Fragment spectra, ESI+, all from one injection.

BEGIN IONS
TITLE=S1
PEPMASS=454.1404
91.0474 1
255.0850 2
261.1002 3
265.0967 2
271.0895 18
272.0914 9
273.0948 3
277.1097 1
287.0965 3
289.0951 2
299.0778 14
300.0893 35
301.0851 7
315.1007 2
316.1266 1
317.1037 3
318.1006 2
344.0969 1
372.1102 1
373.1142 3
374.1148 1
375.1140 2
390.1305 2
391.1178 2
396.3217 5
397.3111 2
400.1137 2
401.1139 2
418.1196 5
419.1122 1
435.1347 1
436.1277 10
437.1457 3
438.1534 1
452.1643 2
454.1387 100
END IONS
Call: Precursor loses H2O to 436.1277, 2 H2O to 418.1196. Ranked ion formulas (unconfirmed): C17H28NO11S+ 0.21. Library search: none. RT = 760 s

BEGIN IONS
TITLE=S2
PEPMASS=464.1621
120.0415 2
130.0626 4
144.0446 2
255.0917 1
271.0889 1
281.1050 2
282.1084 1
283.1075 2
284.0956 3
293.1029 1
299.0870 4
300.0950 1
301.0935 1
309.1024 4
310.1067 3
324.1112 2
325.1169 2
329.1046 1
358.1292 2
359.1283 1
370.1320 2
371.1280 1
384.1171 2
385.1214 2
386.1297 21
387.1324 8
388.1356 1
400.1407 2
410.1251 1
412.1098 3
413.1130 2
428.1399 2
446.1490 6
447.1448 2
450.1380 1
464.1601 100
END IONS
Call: Precursor loses H2O to 446.1490, C6H12O6 to 284.0956. Ranked ion formulas (unconfirmed): C28H22N3O4+ 0.43. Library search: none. RT = 765 s

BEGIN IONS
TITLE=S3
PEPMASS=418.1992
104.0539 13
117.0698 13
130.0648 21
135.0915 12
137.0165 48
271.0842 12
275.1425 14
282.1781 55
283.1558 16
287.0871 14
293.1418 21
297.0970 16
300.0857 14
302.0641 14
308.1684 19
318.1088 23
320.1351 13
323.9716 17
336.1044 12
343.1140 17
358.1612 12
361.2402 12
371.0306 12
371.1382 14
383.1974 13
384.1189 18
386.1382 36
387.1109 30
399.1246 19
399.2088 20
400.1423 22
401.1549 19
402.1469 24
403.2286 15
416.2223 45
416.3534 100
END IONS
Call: Low-mass fragments fit 135.0915 C8H11N2+, 130.0648 C9H8N+, 117.0698 C9H9+. Commonly read as 130.0648 (indole methylene), though other structures fit. No confident formula. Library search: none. RT = 766 s

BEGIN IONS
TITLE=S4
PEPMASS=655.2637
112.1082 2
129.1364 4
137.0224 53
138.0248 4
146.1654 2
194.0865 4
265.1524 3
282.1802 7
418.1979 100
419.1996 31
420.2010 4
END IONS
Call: Tentatively CC(O)C(NC(=O)c1cccc(O)c1O)C(=O)N(CCCCNC(=O)c1cccc(O)c1O)CCCNC(=O)c1cccc(O)c1O or a related isomer (C32H38N4O11, [M+H]+). Class: Benzene and substituted derivatives. RT = 768 s.
Candidates for C32H38N4O11 [M+H]+, with the chance of each: CC(O)C(NC(=O)c1cccc(O)c1O)C(=O)N(CCCCNC(=O)c1cccc(O)c1O)CCCNC(=O)c1cccc(O)c1O: 37% | O=C(NC(C(=O)N(CCCCNC(=O)c1cccc(O)c1O)CCCNC(=O)c1cccc(O)c1O)C(O)CO)c1ccccc1O (in silico): 4% | not listed: 59%
Annotated peaks: 418.1979 C21H28N3O6+ | 282.1802 C14H24N3O3+

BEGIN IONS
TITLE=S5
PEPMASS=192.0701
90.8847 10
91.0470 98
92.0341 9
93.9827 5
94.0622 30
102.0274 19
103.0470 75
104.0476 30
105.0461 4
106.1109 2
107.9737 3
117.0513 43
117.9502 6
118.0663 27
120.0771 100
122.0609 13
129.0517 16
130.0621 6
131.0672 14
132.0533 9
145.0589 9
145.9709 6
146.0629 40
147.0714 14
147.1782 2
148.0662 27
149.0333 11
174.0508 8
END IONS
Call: Tentative composition C7H14NO3S+. Some main peaks are unassigned, so the spectrum may be mixed. RT = 771 s

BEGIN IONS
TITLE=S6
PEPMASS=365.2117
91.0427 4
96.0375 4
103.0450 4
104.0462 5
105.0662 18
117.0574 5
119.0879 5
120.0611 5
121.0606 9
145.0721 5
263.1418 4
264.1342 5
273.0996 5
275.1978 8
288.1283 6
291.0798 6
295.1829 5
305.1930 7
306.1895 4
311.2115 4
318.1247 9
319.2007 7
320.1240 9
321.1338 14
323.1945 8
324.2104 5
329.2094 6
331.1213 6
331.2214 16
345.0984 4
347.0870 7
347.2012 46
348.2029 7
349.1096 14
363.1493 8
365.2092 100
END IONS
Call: Precursor loses H2O to 347.2012, H2S to 331.2214. No confident formula. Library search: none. RT = 771 s

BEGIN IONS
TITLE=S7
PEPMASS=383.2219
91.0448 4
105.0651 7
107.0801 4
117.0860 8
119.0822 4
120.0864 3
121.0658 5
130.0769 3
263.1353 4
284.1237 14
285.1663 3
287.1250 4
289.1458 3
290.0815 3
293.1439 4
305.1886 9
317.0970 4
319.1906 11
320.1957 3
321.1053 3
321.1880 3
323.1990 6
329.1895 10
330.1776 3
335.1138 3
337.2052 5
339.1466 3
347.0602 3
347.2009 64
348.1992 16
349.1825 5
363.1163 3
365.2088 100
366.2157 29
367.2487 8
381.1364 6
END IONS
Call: Tentative composition C24H31O4+. Another ion of the same compound would help confirm this. RT = 773 s.
Annotated peaks: 365.2088 C24H29O3+ (loss of H2O) | 349.1825 C23H25O3+ (loss of CH6O) | 347.2009 C24H27O2+ (loss of 2 H2O) | 329.1895 C24H25O+ (loss of 3 H2O) | 323.1990 C22H27O2+ (loss of C2H4O2) | 319.1906 C19H27O4+ (loss of C5H4) | 305.1886 C22H25O+ (loss of C2H6O3) | 121.0658 C8H9O+

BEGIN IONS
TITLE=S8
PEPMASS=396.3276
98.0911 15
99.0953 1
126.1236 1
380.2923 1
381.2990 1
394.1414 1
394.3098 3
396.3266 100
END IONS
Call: Ion formula C27H42NO+; adduct and structure open. RT = 777 s

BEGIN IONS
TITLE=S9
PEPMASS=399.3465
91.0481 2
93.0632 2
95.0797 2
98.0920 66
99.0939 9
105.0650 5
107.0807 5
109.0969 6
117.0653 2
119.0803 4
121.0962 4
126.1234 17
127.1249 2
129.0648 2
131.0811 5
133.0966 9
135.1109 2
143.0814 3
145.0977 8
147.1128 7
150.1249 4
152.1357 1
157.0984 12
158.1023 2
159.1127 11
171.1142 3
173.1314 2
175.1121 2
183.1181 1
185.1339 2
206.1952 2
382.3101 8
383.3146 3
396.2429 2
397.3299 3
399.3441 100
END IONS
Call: Low-mass fragments fit 143.0814 C6H11N2O2+, 133.0966 C5H13N2O2+, 131.0811 C5H11N2O2+, 121.0962 C4H13N2O2+, 107.0807 C3H11N2O2+, 105.0650 C3H9N2O2+. No confident formula. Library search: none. RT = 782 s

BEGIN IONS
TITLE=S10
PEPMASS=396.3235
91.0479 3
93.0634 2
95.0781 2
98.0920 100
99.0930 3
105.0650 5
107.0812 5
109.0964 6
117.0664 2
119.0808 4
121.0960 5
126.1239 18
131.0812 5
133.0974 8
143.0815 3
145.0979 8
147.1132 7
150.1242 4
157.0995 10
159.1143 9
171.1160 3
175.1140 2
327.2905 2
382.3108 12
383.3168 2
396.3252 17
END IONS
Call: Low-mass fragments fit 131.0812 C5H11N2O2+, 105.0650 C3H9N2O2+. No confident formula. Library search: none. RT = 784 s

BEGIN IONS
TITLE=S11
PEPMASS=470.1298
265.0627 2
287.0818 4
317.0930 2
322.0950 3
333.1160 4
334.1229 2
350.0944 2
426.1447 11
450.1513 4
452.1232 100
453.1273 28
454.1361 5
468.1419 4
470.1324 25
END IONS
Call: Ranked ion formulas (unconfirmed): C27H18F2N3O3+ 0.27. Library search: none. RT = 785 s

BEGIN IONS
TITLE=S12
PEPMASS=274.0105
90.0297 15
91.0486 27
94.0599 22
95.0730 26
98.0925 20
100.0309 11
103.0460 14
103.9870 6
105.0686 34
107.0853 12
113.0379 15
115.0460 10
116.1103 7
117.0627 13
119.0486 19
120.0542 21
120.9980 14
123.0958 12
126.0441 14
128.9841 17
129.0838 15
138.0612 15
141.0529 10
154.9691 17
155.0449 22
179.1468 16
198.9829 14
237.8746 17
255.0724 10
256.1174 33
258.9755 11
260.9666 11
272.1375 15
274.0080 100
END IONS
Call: Low-mass fragments fit 155.0449 C6H7N2O3+. No confident formula. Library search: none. RT = 787 s

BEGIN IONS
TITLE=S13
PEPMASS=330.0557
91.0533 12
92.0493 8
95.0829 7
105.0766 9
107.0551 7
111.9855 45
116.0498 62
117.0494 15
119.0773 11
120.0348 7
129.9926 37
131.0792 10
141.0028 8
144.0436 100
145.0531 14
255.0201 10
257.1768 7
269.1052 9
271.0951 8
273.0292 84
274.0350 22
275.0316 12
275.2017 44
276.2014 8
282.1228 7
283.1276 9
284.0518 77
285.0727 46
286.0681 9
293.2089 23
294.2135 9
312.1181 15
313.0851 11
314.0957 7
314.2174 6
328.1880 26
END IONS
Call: Tentative composition C15H12N3O4S+. RT = 788 s

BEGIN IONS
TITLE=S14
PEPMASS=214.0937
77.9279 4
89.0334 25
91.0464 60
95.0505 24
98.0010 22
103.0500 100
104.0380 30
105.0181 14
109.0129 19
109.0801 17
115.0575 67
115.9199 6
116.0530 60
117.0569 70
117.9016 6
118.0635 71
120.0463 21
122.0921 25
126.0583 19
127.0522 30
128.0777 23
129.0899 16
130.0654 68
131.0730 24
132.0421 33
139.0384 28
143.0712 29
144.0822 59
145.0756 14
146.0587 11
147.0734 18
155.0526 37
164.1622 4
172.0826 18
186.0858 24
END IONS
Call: Precursor loses C2H2O to 172.0826. Low-mass fragments fit 143.0712 C7H11O3+, 130.0654 C9H8N+, 103.0500 C3H7N2O2+. Commonly read as 130.0654 (indole methylene), though other structures fit. No confident formula. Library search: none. RT = 792 s

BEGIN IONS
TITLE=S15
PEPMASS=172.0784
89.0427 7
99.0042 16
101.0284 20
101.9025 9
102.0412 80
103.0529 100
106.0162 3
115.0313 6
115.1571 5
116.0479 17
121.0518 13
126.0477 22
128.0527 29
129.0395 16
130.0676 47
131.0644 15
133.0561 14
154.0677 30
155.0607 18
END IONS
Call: Precursor loses H2O to 154.0677, C2H2O to 130.0676. No confident formula. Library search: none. RT = 797 s

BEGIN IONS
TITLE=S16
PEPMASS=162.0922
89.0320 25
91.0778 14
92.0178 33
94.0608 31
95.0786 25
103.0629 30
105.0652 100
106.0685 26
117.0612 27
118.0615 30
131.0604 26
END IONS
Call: Tentative composition C10H12NO+. Some main peaks are unassigned, so the spectrum may be mixed. RT = 798 s

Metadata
Organism or sample type: Bacillus velezensis
Mass spectrometer: micrOTOF-Q II
Preparation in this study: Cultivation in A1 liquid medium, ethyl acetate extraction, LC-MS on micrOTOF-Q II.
Medium: A1 liquid medium
Extract: ethyl acetate
Material: culture extract
Study: Dataset Creation from GNPS Molcular Networking - LOTE03
Tags: Marine, Bacteria
